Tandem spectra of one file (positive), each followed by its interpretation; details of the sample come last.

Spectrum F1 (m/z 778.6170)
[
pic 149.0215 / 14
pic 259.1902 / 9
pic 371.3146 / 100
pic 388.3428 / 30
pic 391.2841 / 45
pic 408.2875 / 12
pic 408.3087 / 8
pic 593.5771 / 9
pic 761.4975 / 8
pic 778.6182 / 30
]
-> Ion formula probably C46H84NO8+. This ion alone may not settle the call. tR 203 s.
Peak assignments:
- 259.1902 C14H27O4+
- 371.3146 C22H43O4+
- 388.3428 C22H46NO4+
- 391.2841 C24H39O4+
- 408.2875 C27H38NO2+
- 408.3087 C24H42NO4+
- 778.6182 C46H84NO8+ precursor

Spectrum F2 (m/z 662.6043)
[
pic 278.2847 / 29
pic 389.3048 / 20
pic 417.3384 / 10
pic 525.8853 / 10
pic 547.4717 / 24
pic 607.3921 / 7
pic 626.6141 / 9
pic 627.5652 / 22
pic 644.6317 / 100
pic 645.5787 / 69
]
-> Mass differences fit NH3 to 645.5787, H2O + NH3 to 627.5652. tR 513 s.

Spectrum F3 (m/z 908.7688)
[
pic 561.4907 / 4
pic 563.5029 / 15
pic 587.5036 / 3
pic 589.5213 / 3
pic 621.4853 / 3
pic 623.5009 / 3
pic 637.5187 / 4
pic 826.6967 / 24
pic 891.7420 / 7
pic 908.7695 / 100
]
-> The ion is C58H102NO6+. Likely class: Glycerolipids. tR 605 s.
Peak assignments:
- 561.4907 C39H63NO+•
- 563.5029 C36H67O4+
- 587.5036 C38H67O4+
- 621.4853 C41H65O4+
- 623.5009 C41H67O4+
- 637.5187 C42H69O4+
- 891.7420 C58H99O6+ (NH3 lost)
- 908.7695 C58H102NO6+ precursor

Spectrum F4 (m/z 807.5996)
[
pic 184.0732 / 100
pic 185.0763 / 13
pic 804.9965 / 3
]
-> Tentatively the lipid SM 41:6;O3 (C46H83N2O7P, [M+H]+). tR 365 s.
Peak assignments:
- 184.0732 C5H15NO4P+

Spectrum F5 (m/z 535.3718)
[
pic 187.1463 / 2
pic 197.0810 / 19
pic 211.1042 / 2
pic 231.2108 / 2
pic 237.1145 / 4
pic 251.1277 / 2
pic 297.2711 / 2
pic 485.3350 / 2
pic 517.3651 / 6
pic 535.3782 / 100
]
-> Formula candidates: C30H51N2O6+ (83% of fragment height). Top candidate: [M+H]+ of C30H50N2O6. If C30H51N2O6+: peaks explained: 517.3651 C30H49N2O5+, 485.3350 C29H45N2O4+, 251.1277 C14H19O4+, 231.2108 C17H27+, 197.0810 C10H13O4+. tR 568 s.

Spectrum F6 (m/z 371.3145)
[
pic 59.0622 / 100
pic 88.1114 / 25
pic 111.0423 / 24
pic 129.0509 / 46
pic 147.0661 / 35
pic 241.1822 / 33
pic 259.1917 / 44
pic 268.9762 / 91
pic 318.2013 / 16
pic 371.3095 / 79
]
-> Small ions: 88.1114 C5H14N+. tR 517 s.

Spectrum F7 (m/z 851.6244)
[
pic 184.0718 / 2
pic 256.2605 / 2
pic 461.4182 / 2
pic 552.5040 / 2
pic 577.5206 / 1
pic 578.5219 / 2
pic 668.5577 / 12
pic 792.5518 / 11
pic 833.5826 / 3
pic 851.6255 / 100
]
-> Tentatively the lipid SM 41:3;O4 (C46H89N2O8P, [M+Na]+). tR 280 s.
Peak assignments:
- 461.4182 C27H57O5+
- 792.5518 C43H80NNaO8P+ (C3H9N lost)
- 851.6255 C46H89N2NaO8P+ precursor

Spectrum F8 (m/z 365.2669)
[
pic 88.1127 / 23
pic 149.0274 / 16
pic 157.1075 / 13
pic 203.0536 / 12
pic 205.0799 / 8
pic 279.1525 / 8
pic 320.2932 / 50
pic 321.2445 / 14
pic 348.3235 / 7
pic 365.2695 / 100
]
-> Small ions: 157.1075 C6H13N4O+, 88.1127 C5H14N+. tR 273 s.

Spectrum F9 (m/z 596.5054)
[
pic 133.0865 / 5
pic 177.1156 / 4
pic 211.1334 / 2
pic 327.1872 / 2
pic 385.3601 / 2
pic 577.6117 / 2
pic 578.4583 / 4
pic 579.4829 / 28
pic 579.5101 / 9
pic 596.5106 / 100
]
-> Small ions: 133.0865 C6H13O3+. Possible markers: 133.0865 (polyethylene glycol unit). tR 259 s.

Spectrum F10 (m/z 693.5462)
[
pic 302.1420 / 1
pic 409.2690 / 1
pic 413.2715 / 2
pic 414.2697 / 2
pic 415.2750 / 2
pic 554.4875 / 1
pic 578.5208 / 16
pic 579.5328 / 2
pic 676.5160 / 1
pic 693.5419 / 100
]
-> The ion is C43H74NaO5+. This ion alone may not settle the call. tR 486 s.

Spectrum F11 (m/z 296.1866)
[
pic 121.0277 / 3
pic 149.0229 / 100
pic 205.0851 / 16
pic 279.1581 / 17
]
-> [M+NH4]+ of C16H22O4; probably Dibutyl phthalate, CCCCOC(=O)c1ccccc1C(=O)OCCCC or a near isomer. tR 265 s.
Chance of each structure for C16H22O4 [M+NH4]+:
- 0.45 Dibutyl phthalate, CCCCOC(=O)c1ccccc1C(=O)OCCCC
- 0.03 Diisobutyl phthalate, CC(C)COC(=O)c1ccccc1C(=O)OCC(C)C
- 0.52 not listed
Peak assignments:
- 149.0229 C8H5O3+
- 279.1581 C16H23O4+ (NH3 lost)

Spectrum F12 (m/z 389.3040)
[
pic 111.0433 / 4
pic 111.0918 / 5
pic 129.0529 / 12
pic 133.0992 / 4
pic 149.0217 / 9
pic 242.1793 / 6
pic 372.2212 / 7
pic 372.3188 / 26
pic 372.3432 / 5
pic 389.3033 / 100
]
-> Small ions: 111.0918 C6H11N2+. tR 309 s.

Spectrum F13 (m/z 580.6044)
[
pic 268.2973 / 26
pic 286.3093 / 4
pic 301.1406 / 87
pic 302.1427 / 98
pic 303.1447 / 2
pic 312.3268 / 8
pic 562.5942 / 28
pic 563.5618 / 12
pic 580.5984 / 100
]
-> Ion formula probably C38H78NO2+. This scan alone may not settle the call. tR 507 s.

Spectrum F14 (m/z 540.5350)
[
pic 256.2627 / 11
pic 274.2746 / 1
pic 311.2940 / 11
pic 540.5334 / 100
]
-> Likely formula C34H69NO3 ([M+H]+, ion C34H70NO3+). tR 485 s.
Peak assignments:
- 256.2627 C16H34NO+
- 274.2746 C16H36NO2+
- 311.2940 C20H39O2+
- 540.5334 C34H70NO3+ precursor

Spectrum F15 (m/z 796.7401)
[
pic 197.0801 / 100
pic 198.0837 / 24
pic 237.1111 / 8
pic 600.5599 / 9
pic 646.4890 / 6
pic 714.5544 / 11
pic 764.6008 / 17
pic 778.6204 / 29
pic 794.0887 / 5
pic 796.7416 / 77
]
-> Ion formula probably C49H98NO6+. tR 564 s.
Peak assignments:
- 197.0801 C10H13O4+
- 237.1111 C13H17O4+
- 796.7416 C49H98NO6+ precursor

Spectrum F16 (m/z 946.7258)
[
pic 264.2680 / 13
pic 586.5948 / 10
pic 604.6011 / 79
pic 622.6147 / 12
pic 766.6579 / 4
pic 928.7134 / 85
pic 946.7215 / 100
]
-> The ion is C52H100NO13+. Likely class: Sphingolipids. tR 458 s.
Peak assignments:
- 264.2680 C18H34N+
- 604.6011 C40H78NO2+
- 622.6147 C40H80NO3+
- 766.6579 C46H88NO7+
- 946.7215 C52H100NO13+ precursor

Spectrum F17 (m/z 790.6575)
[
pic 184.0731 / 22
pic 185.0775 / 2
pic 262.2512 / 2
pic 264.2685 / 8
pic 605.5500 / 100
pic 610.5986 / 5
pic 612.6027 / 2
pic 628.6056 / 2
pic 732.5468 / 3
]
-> Tentatively the lipid HexCer 42:3;O2 (C48H89NO8, [M+H-H2O]+). tR 451 s.
Peak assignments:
- 184.0731 C9H12O4+•
- 264.2685 C18H34N+
- 605.5500 C39H73O4+

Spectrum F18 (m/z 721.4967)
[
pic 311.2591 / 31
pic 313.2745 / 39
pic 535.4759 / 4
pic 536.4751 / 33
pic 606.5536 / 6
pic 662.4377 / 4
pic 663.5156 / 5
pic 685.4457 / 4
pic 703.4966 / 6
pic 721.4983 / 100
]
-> Ion formula probably C38H74O10P+. This scan alone may not settle the call. tR 299 s.
Peak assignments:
- 311.2591 C19H35O3+
- 313.2745 C19H37O3+
- 721.4983 C38H74O10P+ precursor

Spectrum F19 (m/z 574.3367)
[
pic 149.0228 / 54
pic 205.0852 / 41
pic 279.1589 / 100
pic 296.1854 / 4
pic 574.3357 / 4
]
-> [2M+NH4]+ of C16H22O4; probably Dibutyl phthalate, CCCCOC(=O)c1ccccc1C(=O)OCCCC or a near isomer. Likely class: Benzene and substituted derivatives. This ion alone may not settle the call. tR 553 s.
Peak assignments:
- 149.0228 C8H5O3+
- 205.0852 C12H13O3+
- 279.1589 C16H23O4+
- 574.3357 C32H48NO8+ precursor

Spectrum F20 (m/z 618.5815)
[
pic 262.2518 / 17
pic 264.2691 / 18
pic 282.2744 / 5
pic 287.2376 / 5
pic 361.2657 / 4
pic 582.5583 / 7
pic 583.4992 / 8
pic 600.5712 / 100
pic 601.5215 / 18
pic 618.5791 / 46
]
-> Tentatively the lipid Cer 40:3;O2 (C40H75NO3, [M+H]+). tR 454 s.
Peak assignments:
- 262.2518 C18H32N+
- 264.2691 C18H34N+
- 287.2376 C20H31O+
- 582.5583 C40H72NO+ (2 H2O lost)
- 600.5712 C40H74NO2+ (H2O lost)
- 618.5791 C40H76NO3+ precursor

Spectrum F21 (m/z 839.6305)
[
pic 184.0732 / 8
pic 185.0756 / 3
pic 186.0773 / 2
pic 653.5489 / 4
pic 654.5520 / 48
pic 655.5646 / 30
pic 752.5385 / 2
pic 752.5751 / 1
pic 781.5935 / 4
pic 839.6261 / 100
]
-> Ion formula probably C47H88N2O8P+. tR 403 s.

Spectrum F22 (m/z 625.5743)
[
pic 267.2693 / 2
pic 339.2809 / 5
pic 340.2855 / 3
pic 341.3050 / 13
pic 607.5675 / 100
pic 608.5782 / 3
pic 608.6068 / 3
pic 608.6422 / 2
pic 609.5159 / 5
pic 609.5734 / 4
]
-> Ion formula probably C39H77O5+. tR 530 s.
Peak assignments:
- 341.3050 C21H41O3+
- 607.5675 C39H75O4+ (H2O lost)

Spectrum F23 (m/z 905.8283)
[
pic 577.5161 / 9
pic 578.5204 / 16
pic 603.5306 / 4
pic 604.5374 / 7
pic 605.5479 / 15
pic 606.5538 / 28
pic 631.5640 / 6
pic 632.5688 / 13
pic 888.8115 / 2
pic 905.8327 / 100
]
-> Ion formula probably C57H110NO6+. tR 643 s.

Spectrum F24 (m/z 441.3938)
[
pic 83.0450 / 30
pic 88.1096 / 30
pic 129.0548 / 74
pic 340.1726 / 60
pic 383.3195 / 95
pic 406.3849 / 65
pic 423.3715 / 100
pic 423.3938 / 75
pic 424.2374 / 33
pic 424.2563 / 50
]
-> Ion formula probably C27H53O4+. This ion alone may not settle the call. tR 311 s.

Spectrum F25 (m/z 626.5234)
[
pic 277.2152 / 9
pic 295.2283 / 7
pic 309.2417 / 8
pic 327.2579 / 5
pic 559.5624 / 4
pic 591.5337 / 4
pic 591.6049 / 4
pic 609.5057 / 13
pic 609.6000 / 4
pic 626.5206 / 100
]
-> Unknown. tR 553 s.

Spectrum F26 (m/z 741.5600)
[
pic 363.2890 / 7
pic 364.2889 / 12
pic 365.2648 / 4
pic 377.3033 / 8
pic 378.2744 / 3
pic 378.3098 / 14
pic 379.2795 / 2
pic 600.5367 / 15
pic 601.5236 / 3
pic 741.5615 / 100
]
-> Ion formula probably C42H79NO7P+. tR 432 s.

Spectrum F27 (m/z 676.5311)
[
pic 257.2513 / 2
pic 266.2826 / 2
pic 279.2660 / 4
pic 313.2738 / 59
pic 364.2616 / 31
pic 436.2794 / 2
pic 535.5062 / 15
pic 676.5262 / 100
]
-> Tentatively the lipid PE O-32:1 (C37H74NO7P, [M+H]+). tR 414 s.
Peak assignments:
- 279.2660 C19H35O+
- 313.2738 C19H37O3+
- 535.5062 C35H67O3+
- 676.5262 C37H75NO7P+ precursor

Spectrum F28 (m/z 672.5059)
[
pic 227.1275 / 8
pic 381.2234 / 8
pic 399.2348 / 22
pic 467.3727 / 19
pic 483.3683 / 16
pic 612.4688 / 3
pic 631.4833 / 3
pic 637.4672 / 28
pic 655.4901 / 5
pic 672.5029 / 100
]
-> Ion formula probably C37H70NO9+. tR 190 s.
Peak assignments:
- 227.1275 C12H19O4+
- 399.2348 C21H35O7+
- 467.3727 C28H51O5+
- 483.3683 C28H51O6+
- 637.4672 C37H65O8+ (H2O + NH3 lost)
- 672.5029 C37H70NO9+ precursor

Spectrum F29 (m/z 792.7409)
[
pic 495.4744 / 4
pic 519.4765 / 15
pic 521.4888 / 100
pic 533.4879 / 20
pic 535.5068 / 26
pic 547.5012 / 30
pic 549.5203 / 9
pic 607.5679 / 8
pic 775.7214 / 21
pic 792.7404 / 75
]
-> Ion formula probably C50H98NO5+. tR 621 s.
Peak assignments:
- 495.4744 C32H63O3+
- 519.4765 C34H63O3+
- 521.4888 C34H65O3+
- 535.5068 C35H67O3+
- 549.5203 C36H69O3+
- 607.5679 C39H75O4+
- 792.7404 C50H98NO5+ precursor

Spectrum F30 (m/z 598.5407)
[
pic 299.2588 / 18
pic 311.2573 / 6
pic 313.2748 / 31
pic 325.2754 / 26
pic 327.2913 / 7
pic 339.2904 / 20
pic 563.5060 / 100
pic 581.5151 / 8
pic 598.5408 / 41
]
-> The ion is C36H72NO5+. tR 462 s.

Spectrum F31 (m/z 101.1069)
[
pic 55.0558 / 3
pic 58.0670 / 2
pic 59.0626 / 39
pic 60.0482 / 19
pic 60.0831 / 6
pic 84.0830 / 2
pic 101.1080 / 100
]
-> Likely formula C5H12N2 ([M+H]+, ion C5H13N2+). tR 583 s.

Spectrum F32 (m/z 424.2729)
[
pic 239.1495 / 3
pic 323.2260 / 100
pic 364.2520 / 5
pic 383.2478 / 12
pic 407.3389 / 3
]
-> Formula candidates: C20H42NO6S+ (83% of fragment height). tR 195 s.

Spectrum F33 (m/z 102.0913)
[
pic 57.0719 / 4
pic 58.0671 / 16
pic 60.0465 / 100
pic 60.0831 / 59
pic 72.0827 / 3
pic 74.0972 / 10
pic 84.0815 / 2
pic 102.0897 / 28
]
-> Ion formula probably C5H12NO+. tR 578 s.

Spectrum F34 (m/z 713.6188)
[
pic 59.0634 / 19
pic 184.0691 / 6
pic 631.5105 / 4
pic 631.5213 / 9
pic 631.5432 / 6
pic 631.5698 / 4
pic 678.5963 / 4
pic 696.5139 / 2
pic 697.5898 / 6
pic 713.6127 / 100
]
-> The ion is C45H81N2O4+. This ion alone may not settle the call. tR 487 s.

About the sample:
Organism or sample type: Mus musculus
This injection: treatment: adipocyte conditioned medium, BSA; genotype: RAGE knockout; material: macrophages; method: QTOF positive mode
Title: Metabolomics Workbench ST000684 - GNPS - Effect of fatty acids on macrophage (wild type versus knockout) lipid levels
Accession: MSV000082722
